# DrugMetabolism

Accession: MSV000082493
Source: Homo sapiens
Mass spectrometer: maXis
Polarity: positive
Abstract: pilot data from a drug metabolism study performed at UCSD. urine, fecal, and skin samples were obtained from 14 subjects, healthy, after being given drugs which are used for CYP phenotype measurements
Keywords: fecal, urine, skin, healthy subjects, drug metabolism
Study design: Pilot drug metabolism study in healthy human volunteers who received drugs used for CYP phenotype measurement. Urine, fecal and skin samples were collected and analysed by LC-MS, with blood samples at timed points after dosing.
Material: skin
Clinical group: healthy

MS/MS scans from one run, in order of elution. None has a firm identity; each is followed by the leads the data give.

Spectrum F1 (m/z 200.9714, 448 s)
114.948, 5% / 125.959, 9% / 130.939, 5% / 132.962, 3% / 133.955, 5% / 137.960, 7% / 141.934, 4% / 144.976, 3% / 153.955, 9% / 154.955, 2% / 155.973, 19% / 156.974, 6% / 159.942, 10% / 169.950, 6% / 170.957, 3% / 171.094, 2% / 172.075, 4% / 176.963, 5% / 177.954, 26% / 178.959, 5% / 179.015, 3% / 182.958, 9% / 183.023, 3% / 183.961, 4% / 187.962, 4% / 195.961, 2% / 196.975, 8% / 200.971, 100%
Reads as inorganic or metal-containing ion. This scan alone may not settle the call.

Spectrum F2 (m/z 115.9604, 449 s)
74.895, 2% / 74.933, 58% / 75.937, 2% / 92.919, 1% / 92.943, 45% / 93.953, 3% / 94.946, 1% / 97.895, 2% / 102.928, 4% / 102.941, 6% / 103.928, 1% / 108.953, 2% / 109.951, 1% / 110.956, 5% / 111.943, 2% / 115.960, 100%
Reads as inorganic or metal-containing ion.

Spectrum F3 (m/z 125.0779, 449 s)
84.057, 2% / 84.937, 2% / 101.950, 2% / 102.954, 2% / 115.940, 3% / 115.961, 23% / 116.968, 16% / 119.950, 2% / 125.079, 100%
Reads as inorganic or metal-containing ion.

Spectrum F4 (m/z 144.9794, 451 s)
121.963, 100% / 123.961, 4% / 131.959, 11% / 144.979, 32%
Reads as inorganic or metal-containing ion. This scan alone may not settle the call.

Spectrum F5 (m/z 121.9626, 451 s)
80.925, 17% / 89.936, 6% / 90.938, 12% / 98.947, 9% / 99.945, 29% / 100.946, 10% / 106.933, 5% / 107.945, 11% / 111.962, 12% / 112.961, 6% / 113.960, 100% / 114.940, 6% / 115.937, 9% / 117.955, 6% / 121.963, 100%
Reads as inorganic or metal-containing ion.

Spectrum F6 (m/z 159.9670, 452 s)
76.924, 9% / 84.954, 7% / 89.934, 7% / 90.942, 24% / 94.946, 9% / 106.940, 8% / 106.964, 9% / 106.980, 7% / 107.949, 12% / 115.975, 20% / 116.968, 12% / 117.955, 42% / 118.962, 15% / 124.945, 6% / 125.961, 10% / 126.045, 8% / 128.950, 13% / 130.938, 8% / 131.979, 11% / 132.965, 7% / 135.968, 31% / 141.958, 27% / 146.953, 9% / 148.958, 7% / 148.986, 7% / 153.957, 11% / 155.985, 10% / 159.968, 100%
Reads as inorganic or metal-containing ion. This scan alone may not settle the call.

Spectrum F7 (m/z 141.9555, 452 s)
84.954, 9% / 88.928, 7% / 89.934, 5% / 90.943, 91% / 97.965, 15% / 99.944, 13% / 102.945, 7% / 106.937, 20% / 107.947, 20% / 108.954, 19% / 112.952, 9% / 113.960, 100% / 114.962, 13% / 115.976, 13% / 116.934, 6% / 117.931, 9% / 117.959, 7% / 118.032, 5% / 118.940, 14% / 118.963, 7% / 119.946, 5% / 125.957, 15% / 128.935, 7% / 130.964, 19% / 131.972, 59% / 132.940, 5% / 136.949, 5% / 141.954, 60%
Reads as inorganic or metal-containing ion.

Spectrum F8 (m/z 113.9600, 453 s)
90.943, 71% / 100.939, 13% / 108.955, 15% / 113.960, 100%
Reads as inorganic or metal-containing ion.
